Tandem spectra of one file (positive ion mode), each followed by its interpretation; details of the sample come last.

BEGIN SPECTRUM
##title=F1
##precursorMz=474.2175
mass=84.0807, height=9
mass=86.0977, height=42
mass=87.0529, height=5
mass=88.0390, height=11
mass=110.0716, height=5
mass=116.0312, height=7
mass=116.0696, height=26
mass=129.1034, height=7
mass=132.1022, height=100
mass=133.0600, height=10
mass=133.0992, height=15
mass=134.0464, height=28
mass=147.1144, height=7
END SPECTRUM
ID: Fragments with one fitting formula: 132.1022 C6H14NO2+, 88.0390 C3H6NO2+, 84.0807 C5H10N+. No formula scored well. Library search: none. Observed at 0.3 min.

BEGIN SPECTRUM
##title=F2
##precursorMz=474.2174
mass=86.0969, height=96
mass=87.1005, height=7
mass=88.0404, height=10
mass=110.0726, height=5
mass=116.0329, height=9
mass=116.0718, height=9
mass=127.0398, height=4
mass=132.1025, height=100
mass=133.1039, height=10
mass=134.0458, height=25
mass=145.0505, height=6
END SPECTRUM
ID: Fragments with one fitting formula: 134.0458 C5H4N5+, 132.1025 C6H14NO2+, 86.0969 C5H12N+. Often a marker: 86.0969 (leucine or isoleucine immonium); isomers are possible. No formula scored well. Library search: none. Observed at 0.4 min.

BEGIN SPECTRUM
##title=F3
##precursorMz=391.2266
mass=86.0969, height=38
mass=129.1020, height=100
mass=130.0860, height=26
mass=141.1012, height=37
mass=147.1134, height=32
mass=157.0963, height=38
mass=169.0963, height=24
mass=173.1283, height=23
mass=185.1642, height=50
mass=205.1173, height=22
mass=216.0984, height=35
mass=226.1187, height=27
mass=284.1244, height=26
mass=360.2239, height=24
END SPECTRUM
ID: Fragments with one fitting formula: 173.1283 C8H17N2O2+, 130.0860 C6H12NO2+, 129.1020 C6H13N2O+, 86.0969 C5H12N+. Often a marker: 86.0969 (leucine or isoleucine immonium); isomers are possible. No formula scored well. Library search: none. Observed at 0.7 min.

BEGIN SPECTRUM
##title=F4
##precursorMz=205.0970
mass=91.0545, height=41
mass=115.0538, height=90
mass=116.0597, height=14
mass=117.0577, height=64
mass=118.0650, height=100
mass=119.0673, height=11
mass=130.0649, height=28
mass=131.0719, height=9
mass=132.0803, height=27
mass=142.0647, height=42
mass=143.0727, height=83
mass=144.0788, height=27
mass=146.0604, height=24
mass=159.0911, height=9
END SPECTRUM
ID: Ion C11H13N2O2+, likely [M+H]+ of C11H12N2O2; structure open. Observed at 0.7 min.
Peaks:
91.0545: C7H7+ (C4H6N2O2 lost)
115.0538: C9H7+ (C2H6N2O2 lost)
117.0577: C8H7N+•
118.0650: C8H8N+ (C3H5NO2 lost)
130.0649: C9H8N+ (C2H5NO2 lost)
132.0803: C9H10N+ (C2H3NO2 lost)
142.0647: C10H8N+ (CH5NO2 lost)
143.0727: C10H9N+•
146.0604: C9H8NO+ (C2H5NO lost)
159.0911: C10H11N2+ (CH2O2 lost)
Possible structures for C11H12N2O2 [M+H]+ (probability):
Tryptophan, NC(Cc1c[nH]c2ccccc12)C(=O)O (30%)
not listed (70%)

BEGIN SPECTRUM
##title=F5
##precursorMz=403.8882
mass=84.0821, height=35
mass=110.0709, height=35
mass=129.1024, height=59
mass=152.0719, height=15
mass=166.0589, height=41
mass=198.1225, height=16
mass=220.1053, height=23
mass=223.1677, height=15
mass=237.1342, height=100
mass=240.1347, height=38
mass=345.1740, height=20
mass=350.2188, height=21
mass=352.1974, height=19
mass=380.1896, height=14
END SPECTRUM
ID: Fragments with one fitting formula: 129.1024 C6H13N2O+, 110.0709 C5H8N3+. Often a marker: 110.0709 (histidine immonium); isomers are possible. No formula scored well. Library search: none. Observed at 2.6 min.

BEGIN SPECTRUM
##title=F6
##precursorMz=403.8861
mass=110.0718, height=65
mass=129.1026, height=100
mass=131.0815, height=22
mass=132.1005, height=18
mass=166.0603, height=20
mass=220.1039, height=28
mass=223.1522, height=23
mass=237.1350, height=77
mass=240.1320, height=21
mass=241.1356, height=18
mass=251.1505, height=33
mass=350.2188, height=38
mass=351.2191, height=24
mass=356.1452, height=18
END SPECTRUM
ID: Fragments with one fitting formula: 131.0815 C5H11N2O2+, 129.1026 C6H13N2O+. No formula scored well. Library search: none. Observed at 2.6 min.

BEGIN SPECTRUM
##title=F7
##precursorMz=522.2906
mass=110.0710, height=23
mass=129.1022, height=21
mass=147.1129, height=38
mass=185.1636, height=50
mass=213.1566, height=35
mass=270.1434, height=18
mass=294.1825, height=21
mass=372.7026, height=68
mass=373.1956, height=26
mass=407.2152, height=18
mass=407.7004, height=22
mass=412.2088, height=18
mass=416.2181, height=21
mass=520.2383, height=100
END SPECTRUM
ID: Fragments with one fitting formula: 147.1129 C6H15N2O2+, 129.1022 C6H13N2O+, 110.0710 C5H8N3+. Often a marker: 110.0710 (histidine immonium); isomers are possible. No formula scored well. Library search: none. Observed at 2.7 min.

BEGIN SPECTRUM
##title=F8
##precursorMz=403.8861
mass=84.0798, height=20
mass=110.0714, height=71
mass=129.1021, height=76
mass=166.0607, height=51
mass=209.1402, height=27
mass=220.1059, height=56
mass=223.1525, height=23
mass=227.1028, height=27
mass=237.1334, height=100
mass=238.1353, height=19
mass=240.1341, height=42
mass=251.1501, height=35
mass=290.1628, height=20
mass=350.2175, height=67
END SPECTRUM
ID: Fragments with one fitting formula: 129.1021 C6H13N2O+. No formula scored well. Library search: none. Observed at 2.8 min.

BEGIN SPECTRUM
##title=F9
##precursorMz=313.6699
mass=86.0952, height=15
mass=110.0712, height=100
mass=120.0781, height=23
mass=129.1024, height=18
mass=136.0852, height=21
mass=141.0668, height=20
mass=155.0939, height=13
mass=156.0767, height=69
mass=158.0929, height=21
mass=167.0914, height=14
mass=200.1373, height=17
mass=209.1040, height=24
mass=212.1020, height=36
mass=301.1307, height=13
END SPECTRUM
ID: Fragments with one fitting formula: 110.0712 C5H8N3+. Often a marker: 110.0712 (histidine immonium); isomers are possible. No formula scored well. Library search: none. Observed at 2.8 min.

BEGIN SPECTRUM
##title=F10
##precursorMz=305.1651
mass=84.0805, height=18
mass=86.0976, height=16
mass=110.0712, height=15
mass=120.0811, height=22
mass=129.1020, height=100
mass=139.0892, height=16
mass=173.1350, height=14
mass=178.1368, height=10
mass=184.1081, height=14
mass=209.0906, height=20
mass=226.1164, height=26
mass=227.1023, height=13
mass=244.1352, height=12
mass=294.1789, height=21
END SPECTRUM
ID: Fragments with one fitting formula: 129.1020 C6H13N2O+, 120.0811 C8H10N+, 110.0712 C5H8N3+, 84.0805 C5H10N+. Often a marker: 120.0811 (phenylalanine immonium), 110.0712 (histidine immonium), 84.0805 (lysine or pipecolate immonium); isomers are possible. No formula scored well. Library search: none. Observed at 2.8 min.

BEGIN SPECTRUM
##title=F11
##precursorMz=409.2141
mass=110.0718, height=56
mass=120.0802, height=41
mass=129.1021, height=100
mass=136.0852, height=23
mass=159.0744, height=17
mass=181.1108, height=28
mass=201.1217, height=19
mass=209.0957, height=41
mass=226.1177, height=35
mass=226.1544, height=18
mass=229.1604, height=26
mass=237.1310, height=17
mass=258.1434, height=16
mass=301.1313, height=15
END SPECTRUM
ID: Fragments with one fitting formula: 129.1021 C6H13N2O+, 120.0802 C8H10N+. Often a marker: 120.0802 (phenylalanine immonium); isomers are possible. No formula scored well. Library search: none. Observed at 2.8 min.

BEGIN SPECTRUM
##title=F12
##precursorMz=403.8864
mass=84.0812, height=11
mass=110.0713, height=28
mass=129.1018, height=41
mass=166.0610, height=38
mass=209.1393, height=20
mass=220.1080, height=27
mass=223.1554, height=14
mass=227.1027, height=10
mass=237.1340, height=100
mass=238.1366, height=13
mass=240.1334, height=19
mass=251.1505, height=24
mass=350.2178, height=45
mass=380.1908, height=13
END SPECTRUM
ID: Fragments with one fitting formula: 110.0713 C5H8N3+, 84.0812 C5H10N+. Often a marker: 110.0713 (histidine immonium); isomers are possible. No formula scored well. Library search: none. Observed at 2.8 min.

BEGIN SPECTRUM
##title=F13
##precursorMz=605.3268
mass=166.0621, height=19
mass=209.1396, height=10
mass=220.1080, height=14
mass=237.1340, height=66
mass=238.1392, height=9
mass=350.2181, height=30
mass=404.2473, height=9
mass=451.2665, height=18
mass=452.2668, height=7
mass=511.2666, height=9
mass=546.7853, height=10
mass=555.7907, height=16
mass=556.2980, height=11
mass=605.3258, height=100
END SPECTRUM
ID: No formula scored well. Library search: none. Observed at 2.8 min.

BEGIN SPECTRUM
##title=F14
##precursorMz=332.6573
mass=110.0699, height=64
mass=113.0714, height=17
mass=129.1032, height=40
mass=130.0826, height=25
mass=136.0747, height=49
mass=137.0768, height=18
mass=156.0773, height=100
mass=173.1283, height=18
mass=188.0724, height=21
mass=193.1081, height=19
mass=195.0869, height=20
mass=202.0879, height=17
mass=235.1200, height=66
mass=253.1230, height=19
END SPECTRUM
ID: Fragments with one fitting formula: 113.0714 C5H9N2O+. No formula scored well. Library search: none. Observed at 2.9 min.

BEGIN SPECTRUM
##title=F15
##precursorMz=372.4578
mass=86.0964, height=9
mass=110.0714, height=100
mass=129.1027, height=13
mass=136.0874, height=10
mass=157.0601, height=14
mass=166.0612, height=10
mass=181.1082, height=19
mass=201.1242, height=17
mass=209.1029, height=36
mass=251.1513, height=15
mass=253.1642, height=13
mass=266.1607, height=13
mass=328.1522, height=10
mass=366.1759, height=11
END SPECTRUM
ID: Fragments with one fitting formula: 157.0601 C6H9N2O3+, 129.1027 C6H13N2O+, 86.0964 C5H12N+. No formula scored well. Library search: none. Observed at 2.9 min.

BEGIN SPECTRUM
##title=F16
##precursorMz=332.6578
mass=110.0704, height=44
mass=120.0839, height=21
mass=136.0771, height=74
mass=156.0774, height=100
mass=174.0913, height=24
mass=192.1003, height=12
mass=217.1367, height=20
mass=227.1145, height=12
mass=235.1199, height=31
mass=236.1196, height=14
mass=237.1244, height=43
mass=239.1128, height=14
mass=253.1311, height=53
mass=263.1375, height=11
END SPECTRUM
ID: Fragments with one fitting formula: 110.0704 C5H8N3+. Often a marker: 110.0704 (histidine immonium); isomers are possible. No formula scored well. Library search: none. Observed at 2.9 min.

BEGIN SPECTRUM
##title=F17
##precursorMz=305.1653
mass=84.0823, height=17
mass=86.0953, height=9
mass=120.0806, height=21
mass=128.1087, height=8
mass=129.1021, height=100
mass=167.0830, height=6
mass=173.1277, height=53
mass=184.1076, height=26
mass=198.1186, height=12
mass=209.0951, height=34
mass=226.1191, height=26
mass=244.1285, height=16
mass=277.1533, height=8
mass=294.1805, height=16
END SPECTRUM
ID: Fragments with one fitting formula: 129.1021 C6H13N2O+, 120.0806 C8H10N+. Often a marker: 120.0806 (phenylalanine immonium); isomers are possible. No formula scored well. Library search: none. Observed at 2.9 min.

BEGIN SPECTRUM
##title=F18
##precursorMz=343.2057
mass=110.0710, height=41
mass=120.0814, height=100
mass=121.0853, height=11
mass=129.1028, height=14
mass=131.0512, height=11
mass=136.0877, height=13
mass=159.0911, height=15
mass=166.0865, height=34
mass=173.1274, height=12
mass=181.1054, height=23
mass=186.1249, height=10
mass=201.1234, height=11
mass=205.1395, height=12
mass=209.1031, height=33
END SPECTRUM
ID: Fragments with one fitting formula: 166.0865 C9H12NO2+, 129.1028 C6H13N2O+, 120.0814 C8H10N+, 110.0710 C5H8N3+. Often a marker: 120.0814 (phenylalanine immonium), 110.0710 (histidine immonium); isomers are possible. No formula scored well. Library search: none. Observed at 2.9 min.

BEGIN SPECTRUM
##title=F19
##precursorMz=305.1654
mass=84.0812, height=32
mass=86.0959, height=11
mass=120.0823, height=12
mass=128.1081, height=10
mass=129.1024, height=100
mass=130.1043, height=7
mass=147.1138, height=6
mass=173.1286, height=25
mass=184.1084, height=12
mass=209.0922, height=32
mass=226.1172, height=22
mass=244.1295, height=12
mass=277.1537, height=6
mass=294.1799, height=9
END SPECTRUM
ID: Fragments with one fitting formula: 129.1024 C6H13N2O+, 86.0959 C5H12N+, 84.0812 C5H10N+. Often a marker: 84.0812 (lysine or pipecolate immonium); isomers are possible. No formula scored well. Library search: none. Observed at 3.0 min.

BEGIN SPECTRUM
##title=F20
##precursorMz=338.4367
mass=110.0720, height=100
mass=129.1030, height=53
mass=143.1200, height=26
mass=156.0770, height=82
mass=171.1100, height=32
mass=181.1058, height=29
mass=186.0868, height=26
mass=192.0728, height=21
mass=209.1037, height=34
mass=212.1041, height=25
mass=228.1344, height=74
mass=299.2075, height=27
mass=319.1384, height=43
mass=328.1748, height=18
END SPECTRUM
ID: No formula scored well. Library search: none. Observed at 3.0 min.

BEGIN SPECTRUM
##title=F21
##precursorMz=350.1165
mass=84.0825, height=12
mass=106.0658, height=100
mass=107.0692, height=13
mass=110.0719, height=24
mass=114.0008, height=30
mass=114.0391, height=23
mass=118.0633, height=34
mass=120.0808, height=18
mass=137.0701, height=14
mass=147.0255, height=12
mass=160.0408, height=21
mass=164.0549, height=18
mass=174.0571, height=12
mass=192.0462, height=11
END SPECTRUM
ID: [M+H]+ of C16H19N3O4S; a weak lead is Ampicillin, CC1(C)SC2C(NC(=O)C(N)c3ccccc3)C(=O)N2C1C(=O)O or something close to it. Observed at 3.0 min.
Peaks:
106.0658: C7H8N+
110.0719: C5H8N3+
114.0008: C4H4NOS+
120.0808: C8H10N+
137.0701: C7H9N2O+
147.0255: C9H7S+
174.0571: C7H12NO2S+ (C9H8N2O2 lost)
Possible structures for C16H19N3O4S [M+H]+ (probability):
Ampicillin, CC1(C)SC2C(NC(=O)C(N)c3ccccc3)C(=O)N2C1C(=O)O (56%)
not listed (44%)

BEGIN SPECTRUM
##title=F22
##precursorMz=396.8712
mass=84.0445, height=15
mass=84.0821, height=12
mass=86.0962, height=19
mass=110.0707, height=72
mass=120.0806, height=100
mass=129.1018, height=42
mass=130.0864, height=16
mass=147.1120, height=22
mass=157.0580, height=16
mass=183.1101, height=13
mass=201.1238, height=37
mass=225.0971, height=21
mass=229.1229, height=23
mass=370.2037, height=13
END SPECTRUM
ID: Fragments with one fitting formula: 147.1120 C6H15N2O2+, 130.0864 C6H12NO2+, 120.0806 C8H10N+, 110.0707 C5H8N3+, 86.0962 C5H12N+, 84.0445 C4H6NO+. Often a marker: 120.0806 (phenylalanine immonium), 110.0707 (histidine immonium), 86.0962 (leucine or isoleucine immonium); isomers are possible. No formula scored well. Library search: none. Observed at 3.0 min.

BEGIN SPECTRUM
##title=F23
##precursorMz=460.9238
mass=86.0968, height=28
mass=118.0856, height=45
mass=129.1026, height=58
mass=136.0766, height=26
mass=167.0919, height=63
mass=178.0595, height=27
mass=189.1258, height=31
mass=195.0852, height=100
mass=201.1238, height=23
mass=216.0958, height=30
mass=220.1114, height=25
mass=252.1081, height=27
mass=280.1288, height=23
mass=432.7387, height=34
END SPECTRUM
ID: Fragments with one fitting formula: 129.1026 C6H13N2O+, 118.0856 C5H12NO2+, 86.0968 C5H12N+. Often a marker: 86.0968 (leucine or isoleucine immonium); isomers are possible. No formula scored well. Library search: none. Observed at 3.0 min.

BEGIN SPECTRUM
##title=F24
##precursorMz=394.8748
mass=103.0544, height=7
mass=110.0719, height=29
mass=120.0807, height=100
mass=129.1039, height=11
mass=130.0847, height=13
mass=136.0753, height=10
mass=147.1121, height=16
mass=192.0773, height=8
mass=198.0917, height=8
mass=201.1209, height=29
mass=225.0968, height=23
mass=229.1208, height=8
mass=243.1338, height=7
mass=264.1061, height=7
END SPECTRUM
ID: Fragments with one fitting formula: 147.1121 C6H15N2O2+, 120.0807 C8H10N+, 103.0544 C8H7+. Often a marker: 120.0807 (phenylalanine immonium); isomers are possible. No formula scored well. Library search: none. Observed at 3.0 min.

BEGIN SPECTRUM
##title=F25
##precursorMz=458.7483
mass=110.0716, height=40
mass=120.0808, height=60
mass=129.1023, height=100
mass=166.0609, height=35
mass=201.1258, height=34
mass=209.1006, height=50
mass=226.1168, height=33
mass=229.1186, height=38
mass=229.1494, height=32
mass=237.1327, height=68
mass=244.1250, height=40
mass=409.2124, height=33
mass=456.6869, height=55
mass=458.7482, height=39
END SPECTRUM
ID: Fragments with one fitting formula: 129.1023 C6H13N2O+, 120.0808 C8H10N+. Often a marker: 120.0808 (phenylalanine immonium); isomers are possible. No formula scored well. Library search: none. Observed at 3.0 min.

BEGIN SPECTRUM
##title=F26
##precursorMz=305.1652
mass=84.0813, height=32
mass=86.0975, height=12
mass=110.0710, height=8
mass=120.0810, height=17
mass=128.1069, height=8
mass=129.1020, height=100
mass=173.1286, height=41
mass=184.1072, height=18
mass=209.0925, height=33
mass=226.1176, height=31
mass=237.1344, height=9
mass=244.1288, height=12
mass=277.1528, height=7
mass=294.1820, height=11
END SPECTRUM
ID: Fragments with one fitting formula: 129.1020 C6H13N2O+, 128.1069 C7H14NO+, 120.0810 C8H10N+, 110.0710 C5H8N3+, 84.0813 C5H10N+. Often a marker: 120.0810 (phenylalanine immonium), 84.0813 (lysine or pipecolate immonium); isomers are possible. No formula scored well. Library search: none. Observed at 3.0 min.

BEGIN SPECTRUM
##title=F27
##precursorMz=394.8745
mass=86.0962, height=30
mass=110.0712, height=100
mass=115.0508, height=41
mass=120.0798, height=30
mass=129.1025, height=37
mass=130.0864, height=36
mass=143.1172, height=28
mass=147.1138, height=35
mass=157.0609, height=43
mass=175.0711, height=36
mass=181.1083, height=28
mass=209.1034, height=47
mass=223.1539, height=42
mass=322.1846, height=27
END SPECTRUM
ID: Fragments with one fitting formula: 157.0609 C6H9N2O3+, 130.0864 C6H12NO2+, 129.1025 C6H13N2O+, 110.0712 C5H8N3+, 86.0962 C5H12N+. Often a marker: 110.0712 (histidine immonium), 86.0962 (leucine or isoleucine immonium); isomers are possible. No formula scored well. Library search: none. Observed at 3.1 min.

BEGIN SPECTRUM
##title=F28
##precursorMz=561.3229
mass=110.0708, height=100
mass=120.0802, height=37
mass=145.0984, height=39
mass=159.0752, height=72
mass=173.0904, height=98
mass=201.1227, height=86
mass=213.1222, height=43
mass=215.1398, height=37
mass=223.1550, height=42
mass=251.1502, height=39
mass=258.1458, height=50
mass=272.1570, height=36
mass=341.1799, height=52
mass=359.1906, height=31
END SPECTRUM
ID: Fragments with one fitting formula: 120.0802 C8H10N+, 110.0708 C5H8N3+. Often a marker: 120.0802 (phenylalanine immonium), 110.0708 (histidine immonium); isomers are possible. Ranked ion formulas (unconfirmed): C24H45N6O9+, score 0.09. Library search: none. Observed at 3.2 min.

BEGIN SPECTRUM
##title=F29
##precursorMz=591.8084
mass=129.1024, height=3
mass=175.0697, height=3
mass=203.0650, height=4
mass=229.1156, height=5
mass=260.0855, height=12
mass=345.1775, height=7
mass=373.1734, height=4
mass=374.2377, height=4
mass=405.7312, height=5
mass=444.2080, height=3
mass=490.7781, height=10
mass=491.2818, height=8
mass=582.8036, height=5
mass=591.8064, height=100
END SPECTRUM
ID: Fragments with one fitting formula: 129.1024 C6H13N2O+. No formula scored well. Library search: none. Observed at 3.2 min.

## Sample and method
Organism: Homo sapiens
Mass spectrometer: maXis
Study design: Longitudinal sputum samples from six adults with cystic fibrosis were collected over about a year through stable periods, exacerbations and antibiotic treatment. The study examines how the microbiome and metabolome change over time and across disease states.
Run details: material: sputum; clinical group: cystic fibrosis; method: Bruker maXis Impact II, C18 reversed-phase LC-MS/MS; extract: ethyl acetate and methanol
Study: Longitudinal CF Sputum Samples
Repository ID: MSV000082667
